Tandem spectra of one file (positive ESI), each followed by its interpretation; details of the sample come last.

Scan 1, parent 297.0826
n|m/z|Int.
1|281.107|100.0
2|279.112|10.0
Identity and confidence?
Reads as siloxane background ion. A better scan would help confirm this. Retention 38.3 min. CE 35.

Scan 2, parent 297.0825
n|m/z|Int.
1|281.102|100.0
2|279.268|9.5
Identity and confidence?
Reads as siloxane background ion. A better scan would help confirm this. Retention 38.4 min. CE 35.

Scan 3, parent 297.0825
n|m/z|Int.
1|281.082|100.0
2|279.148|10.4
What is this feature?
Reads as siloxane background ion. A better scan would help confirm this. Retention 38.4 min. CE 35.

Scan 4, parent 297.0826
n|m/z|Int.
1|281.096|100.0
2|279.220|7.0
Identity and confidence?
Reads as siloxane background ion. A better scan would help confirm this. Retention 38.4 min. CE 35.

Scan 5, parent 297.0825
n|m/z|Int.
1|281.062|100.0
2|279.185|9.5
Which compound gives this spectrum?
Reads as siloxane background ion. A better scan would help confirm this. Retention 38.5 min. CE 35.

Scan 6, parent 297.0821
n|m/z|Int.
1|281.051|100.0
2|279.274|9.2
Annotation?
Reads as siloxane background ion. A better scan would help confirm this. Retention 38.5 min. CE 35.

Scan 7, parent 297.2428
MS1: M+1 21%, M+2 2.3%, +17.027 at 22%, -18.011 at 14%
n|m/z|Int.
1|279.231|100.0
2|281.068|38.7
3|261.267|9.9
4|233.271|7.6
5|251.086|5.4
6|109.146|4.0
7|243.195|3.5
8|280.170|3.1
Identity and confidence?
Ion formula probably C18H33O3+. Retention 45.5 min. CE 35.
Annotated peaks: 279.231 = C18H31O2+ loss of H2O

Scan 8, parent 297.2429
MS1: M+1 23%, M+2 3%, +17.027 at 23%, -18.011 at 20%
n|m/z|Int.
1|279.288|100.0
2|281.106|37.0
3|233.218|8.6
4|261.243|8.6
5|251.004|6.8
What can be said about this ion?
Ion formula probably C18H33O3+. A better scan would help confirm this. Some main peaks are unassigned, so the spectrum may be mixed. Retention 45.6 min. CE 35.

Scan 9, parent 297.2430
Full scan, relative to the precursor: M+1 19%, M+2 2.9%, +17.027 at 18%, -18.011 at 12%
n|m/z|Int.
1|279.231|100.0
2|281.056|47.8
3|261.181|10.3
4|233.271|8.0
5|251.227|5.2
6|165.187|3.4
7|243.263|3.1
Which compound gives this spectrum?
Ion formula probably C18H33O3+. Retention 45.6 min. CE 35.
Annotated peaks: 279.231 = C18H31O2+ loss of H2O

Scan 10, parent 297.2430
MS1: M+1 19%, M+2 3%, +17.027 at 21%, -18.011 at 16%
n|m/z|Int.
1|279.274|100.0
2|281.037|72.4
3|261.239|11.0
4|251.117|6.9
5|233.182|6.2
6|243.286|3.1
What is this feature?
Ion formula probably C18H33O3+. A better scan would help confirm this. Some main peaks are unassigned, so the spectrum may be mixed. Retention 45.7 min. CE 35.

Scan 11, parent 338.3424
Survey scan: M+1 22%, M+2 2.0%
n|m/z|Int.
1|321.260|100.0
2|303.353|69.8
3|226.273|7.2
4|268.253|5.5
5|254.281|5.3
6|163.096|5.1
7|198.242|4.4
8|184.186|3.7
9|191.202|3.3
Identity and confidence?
Ion formula probably C22H44NO+. A better scan would help confirm this. Some main peaks are unassigned, so the spectrum may be mixed. Retention 47.4 min. CE 35.

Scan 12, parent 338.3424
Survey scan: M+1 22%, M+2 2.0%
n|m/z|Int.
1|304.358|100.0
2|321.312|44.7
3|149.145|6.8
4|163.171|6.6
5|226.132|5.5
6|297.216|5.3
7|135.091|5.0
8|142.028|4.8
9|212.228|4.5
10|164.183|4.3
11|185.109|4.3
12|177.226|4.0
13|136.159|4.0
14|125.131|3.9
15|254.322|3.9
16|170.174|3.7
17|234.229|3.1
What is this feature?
Ion formula probably C22H44NO+. A better scan would help confirm this. Some main peaks are unassigned, so the spectrum may be mixed. Retention 47.4 min. CE 35.

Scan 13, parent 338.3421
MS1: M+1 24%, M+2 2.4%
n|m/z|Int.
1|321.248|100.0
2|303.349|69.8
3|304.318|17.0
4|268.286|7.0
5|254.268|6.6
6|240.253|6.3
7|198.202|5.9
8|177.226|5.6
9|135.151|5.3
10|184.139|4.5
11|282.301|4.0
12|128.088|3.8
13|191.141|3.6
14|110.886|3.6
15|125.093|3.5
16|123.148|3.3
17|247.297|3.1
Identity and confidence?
Ion formula probably C22H44NO+. A better scan would help confirm this. Some main peaks are unassigned, so the spectrum may be mixed. Retention 47.4 min. CE 35.

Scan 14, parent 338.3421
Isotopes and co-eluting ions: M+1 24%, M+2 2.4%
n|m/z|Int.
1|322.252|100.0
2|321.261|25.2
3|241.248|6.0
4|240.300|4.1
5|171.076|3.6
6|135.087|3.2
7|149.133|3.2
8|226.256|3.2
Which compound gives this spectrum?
Ion formula probably C22H44NO+. A better scan would help confirm this. Some main peaks are unassigned, so the spectrum may be mixed. Retention 47.4 min. CE 35.

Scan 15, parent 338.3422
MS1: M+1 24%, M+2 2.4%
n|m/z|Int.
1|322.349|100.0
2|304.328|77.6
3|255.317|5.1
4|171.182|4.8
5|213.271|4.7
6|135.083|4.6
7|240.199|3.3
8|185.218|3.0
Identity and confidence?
Ion formula probably C22H44NO+. A better scan would help confirm this. Retention 47.5 min. CE 35.

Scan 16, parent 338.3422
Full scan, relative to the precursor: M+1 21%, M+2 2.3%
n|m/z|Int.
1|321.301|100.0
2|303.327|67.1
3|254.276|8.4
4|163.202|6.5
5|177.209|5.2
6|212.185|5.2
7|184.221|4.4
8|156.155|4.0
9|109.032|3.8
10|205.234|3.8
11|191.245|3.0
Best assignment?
Ion formula probably C22H44NO+. A better scan would help confirm this. Retention 47.5 min. CE 35.

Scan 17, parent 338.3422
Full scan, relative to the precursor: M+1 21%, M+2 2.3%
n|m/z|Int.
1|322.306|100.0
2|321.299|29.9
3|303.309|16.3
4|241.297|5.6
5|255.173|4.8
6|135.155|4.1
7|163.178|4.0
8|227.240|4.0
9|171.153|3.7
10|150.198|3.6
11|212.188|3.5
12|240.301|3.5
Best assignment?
Ion formula probably C22H44NO+. A better scan would help confirm this. Some main peaks are unassigned, so the spectrum may be mixed. Retention 47.5 min. CE 35.

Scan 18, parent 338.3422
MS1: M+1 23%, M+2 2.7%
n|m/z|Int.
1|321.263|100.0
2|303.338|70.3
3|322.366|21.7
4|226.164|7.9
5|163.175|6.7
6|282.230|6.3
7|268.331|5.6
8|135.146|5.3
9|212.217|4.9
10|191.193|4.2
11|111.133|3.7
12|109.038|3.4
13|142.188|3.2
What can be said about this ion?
Ion formula probably C22H44NO+. A better scan would help confirm this. Some main peaks are unassigned, so the spectrum may be mixed. Retention 47.5 min. CE 35.

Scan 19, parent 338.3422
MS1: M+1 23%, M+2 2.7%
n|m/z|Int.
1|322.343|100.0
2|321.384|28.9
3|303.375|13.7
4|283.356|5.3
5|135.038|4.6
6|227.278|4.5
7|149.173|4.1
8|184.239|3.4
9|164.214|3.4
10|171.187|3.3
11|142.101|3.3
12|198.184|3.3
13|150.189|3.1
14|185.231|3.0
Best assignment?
Ion formula probably C22H44NO+. A better scan would help confirm this. Some main peaks are unassigned, so the spectrum may be mixed. Retention 47.5 min. CE 35.

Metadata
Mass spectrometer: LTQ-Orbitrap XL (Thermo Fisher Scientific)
This injection: blank injection
Study: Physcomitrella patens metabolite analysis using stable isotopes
